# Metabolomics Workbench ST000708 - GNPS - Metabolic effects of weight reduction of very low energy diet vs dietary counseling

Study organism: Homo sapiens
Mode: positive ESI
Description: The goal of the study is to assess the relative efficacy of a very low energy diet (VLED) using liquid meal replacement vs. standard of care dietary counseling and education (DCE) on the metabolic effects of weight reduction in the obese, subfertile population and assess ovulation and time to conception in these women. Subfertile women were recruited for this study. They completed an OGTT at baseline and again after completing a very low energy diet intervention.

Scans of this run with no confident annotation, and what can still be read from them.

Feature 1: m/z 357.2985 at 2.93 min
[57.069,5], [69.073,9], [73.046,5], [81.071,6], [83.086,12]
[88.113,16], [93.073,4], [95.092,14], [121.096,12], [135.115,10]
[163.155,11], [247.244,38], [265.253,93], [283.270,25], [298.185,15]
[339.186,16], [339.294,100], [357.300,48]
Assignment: The ion is C21H41O4+. This scan alone may not settle the call.

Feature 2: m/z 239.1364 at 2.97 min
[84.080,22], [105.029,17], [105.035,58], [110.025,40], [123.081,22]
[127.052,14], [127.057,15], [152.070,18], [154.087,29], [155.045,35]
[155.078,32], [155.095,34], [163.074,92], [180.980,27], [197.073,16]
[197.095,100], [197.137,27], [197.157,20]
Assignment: Low-mass fragments fit 84.080 C5H10N+. Often a marker: 84.080 (lysine or pipecolate immonium); isomers are possible. No confident formula. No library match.

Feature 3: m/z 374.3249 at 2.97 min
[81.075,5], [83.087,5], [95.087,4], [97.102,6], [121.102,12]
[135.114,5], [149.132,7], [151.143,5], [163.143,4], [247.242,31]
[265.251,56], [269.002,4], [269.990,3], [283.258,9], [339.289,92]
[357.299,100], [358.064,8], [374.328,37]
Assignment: Ion formula probably C21H44NO4+. Another ion of the same compound would help confirm this.
Fragment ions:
m/z 374.328 precursor
m/z 357.299 C21H41O4+
m/z 339.289 C21H39O3+
m/z 247.242 C18H31+
m/z 149.132 C11H17+
m/z 121.102 C9H13+

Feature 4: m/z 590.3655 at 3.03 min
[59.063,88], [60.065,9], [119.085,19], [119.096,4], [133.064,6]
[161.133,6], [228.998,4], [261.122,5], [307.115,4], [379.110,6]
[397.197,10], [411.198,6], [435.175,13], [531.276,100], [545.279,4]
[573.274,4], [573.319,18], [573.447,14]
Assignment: Low-mass fragments fit 161.133 C12H17+, 119.085 C9H11+. No confident formula. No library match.

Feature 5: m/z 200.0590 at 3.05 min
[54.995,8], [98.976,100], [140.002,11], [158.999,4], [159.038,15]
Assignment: Likely calcium adduct ion: CaC7H14NO3+.

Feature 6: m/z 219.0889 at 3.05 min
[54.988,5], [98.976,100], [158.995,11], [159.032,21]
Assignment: Likely metal adduct ion.

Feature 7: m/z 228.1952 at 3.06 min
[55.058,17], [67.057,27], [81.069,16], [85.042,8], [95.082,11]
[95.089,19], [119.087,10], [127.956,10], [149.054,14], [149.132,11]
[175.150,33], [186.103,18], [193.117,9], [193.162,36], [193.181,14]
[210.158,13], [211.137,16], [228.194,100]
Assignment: The ion is C13H26NO2+.

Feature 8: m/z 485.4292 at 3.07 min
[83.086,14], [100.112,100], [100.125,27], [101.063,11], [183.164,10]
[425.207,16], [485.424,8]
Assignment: Ion formula probably C28H57N2O4+. This scan alone may not settle the call.
Fragment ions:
m/z 100.112 C6H14N+
m/z 83.086 C6H11+
